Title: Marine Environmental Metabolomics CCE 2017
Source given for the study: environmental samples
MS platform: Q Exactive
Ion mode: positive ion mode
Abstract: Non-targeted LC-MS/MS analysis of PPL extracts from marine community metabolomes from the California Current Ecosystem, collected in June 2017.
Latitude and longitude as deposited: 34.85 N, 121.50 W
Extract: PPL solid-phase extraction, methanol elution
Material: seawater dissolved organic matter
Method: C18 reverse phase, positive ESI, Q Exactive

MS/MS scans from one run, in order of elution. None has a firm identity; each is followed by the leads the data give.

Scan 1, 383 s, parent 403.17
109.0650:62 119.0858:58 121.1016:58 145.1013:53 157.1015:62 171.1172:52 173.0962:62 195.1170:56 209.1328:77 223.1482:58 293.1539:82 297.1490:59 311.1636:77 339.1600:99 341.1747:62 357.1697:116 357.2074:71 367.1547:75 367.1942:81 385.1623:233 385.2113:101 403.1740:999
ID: Likely calcium adduct ion: CaC17H33NO5S+.

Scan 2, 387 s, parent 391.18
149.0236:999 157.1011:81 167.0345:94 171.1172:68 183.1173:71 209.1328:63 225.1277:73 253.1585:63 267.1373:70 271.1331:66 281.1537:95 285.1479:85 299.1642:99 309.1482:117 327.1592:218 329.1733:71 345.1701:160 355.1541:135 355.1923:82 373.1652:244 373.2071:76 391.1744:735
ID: Likely calcium adduct ion: CaC17H34NO4Cl+.

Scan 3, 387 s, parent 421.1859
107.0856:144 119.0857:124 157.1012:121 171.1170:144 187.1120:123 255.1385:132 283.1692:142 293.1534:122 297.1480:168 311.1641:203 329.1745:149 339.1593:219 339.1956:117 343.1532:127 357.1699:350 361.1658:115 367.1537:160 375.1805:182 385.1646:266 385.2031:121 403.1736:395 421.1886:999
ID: Low-mass fragments fit 171.1170 C13H15+, 119.0857 C9H11+, 107.0856 C8H11+.

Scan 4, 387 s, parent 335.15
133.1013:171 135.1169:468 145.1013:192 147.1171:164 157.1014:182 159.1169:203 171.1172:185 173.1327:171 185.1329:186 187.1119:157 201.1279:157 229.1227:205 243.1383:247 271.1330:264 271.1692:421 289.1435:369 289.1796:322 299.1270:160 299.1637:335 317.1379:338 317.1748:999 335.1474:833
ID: Low-mass fragments fit 173.1327 C13H17+, 171.1172 C13H15+, 159.1169 C12H15+, 147.1171 C11H15+, 135.1169 C10H15+, 133.1013 C10H13+.

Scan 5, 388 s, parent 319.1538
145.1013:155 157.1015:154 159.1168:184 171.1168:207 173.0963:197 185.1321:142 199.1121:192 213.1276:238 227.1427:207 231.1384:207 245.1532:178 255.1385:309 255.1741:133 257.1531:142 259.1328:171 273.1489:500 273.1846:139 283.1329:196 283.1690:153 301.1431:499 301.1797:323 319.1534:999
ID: Low-mass fragments fit 171.1168 C13H15+, 159.1168 C12H15+.

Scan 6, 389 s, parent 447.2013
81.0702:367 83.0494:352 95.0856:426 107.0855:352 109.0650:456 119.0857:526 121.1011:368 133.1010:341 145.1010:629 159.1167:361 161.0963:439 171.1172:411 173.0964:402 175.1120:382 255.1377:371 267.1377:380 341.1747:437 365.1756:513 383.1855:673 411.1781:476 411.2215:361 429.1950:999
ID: Low-mass fragments fit 171.1172 C13H15+, 159.1167 C12H15+, 133.1010 C10H13+, 121.1011 C9H13+, 119.0857 C9H11+, 109.0650 C7H9O+, 107.0855 C8H11+, 95.0856 C7H11+, 83.0494 C5H7O+, 81.0702 C6H9+.

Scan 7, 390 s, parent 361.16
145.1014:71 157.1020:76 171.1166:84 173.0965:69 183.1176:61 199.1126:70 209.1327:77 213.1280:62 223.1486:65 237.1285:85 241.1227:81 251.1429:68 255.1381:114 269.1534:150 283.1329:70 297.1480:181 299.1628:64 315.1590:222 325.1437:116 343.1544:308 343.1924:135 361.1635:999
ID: Low-mass fragments fit 171.1166 C13H15+.

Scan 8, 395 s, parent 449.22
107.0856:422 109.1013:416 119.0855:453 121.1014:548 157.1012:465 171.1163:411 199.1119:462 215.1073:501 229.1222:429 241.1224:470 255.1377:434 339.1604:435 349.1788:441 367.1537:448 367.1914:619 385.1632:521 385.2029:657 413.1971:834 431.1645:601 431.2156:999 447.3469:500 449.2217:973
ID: Low-mass fragments fit 121.1014 C9H13+, 119.0855 C9H11+, 109.1013 C8H13+, 107.0856 C8H11+.

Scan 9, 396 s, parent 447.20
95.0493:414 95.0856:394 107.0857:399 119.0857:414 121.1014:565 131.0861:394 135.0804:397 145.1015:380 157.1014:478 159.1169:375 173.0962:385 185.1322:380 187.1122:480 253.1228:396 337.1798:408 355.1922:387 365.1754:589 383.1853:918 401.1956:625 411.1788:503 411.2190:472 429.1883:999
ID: Low-mass fragments fit 159.1169 C12H15+, 135.0804 C9H11O+, 131.0861 C10H11+, 121.1014 C9H13+, 119.0857 C9H11+, 107.0857 C8H11+, 95.0856 C7H11+, 95.0493 C6H7O+.

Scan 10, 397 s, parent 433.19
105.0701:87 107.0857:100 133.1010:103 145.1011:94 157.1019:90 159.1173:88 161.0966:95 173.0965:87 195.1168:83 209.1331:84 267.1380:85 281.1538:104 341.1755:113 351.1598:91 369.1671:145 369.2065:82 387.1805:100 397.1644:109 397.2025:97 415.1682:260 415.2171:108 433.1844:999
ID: Low-mass fragments fit 159.1173 C12H15+, 133.1010 C10H13+, 107.0857 C8H11+, 105.0701 C8H9+.

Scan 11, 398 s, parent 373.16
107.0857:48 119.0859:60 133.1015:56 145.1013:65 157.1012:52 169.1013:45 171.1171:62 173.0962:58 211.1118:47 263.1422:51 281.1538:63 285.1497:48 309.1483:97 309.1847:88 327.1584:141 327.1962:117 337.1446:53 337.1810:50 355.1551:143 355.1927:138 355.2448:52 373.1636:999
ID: Low-mass fragments fit 171.1171 C13H15+, 169.1013 C13H13+, 133.1015 C10H13+, 119.0859 C9H11+, 107.0857 C8H11+.

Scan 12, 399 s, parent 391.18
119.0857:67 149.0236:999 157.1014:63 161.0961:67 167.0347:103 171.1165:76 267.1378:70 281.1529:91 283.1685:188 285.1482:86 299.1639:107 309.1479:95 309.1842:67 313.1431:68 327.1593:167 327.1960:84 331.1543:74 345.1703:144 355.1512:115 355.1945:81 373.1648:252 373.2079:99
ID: Likely calcium adduct ion: CaC17H34NO4Cl+.

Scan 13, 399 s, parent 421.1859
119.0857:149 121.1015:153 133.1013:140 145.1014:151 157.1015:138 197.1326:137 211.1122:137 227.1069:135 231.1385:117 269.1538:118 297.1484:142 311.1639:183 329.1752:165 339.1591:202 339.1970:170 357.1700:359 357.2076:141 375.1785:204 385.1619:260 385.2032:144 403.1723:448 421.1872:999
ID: Low-mass fragments fit 133.1013 C10H13+, 121.1015 C9H13+, 119.0857 C9H11+.

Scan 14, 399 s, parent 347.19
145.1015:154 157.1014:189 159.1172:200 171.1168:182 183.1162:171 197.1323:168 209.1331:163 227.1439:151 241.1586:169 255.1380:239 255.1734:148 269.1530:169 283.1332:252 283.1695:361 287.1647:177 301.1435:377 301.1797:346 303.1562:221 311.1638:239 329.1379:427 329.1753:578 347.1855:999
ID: Low-mass fragments fit 171.1168 C13H15+, 159.1172 C12H15+.

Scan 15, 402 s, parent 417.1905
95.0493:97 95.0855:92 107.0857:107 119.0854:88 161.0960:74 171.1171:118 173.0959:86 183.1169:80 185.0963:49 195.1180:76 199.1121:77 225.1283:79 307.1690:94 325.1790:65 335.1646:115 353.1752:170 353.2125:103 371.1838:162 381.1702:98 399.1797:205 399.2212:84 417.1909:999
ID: Low-mass fragments fit 171.1171 C13H15+, 119.0854 C9H11+, 107.0857 C8H11+, 95.0855 C7H11+, 95.0493 C6H7O+.

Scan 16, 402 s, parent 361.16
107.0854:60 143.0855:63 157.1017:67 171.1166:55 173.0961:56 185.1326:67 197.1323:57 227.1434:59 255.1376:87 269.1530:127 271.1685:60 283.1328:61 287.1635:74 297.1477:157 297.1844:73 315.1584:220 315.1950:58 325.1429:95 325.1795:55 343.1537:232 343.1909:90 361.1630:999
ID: Low-mass fragments fit 171.1166 C13H15+, 143.0855 C11H11+, 107.0854 C8H11+.

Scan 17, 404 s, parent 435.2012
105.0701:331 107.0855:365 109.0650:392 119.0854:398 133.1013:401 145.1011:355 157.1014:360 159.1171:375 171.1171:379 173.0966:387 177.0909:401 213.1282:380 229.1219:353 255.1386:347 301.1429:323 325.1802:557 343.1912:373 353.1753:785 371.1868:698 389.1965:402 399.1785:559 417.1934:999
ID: Low-mass fragments fit 171.1171 C13H15+, 159.1171 C12H15+, 133.1013 C10H13+, 119.0854 C9H11+, 109.0650 C7H9O+, 107.0855 C8H11+, 105.0701 C8H9+.

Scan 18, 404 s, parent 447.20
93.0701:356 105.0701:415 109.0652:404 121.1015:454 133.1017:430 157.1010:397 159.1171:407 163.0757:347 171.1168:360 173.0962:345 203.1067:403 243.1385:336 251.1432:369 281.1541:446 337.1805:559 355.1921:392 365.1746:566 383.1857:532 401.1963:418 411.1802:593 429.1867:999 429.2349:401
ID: Low-mass fragments fit 171.1168 C13H15+, 159.1171 C12H15+, 133.1017 C10H13+, 121.1015 C9H13+, 109.0652 C7H9O+, 105.0701 C8H9+, 93.0701 C7H9+.

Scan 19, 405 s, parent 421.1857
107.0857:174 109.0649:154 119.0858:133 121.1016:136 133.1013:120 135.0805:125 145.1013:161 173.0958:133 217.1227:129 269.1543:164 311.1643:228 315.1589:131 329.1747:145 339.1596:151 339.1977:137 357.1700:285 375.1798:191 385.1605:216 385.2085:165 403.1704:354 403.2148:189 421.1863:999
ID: Low-mass fragments fit 135.0805 C9H11O+, 133.1013 C10H13+, 121.1016 C9H13+, 119.0858 C9H11+, 109.0649 C7H9O+, 107.0857 C8H11+.

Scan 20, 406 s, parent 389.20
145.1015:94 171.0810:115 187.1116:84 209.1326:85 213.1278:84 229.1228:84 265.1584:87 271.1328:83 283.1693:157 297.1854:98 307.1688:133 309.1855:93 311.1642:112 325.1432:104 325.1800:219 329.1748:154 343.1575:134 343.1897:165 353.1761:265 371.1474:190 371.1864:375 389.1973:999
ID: Likely metal adduct ion.

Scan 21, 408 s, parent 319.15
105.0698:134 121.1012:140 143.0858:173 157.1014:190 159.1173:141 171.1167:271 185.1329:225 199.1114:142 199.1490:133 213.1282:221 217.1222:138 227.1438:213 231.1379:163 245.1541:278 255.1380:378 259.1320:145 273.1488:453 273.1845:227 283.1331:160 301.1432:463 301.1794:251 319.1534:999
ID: Low-mass fragments fit 143.0858 C11H11+, 121.1012 C9H13+, 105.0698 C8H9+.

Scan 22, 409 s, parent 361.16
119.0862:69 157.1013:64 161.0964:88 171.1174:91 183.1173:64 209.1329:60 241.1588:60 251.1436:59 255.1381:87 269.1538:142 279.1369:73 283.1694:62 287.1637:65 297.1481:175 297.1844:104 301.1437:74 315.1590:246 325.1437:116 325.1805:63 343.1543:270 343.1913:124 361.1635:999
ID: Low-mass fragments fit 171.1174 C13H15+, 119.0862 C9H11+.
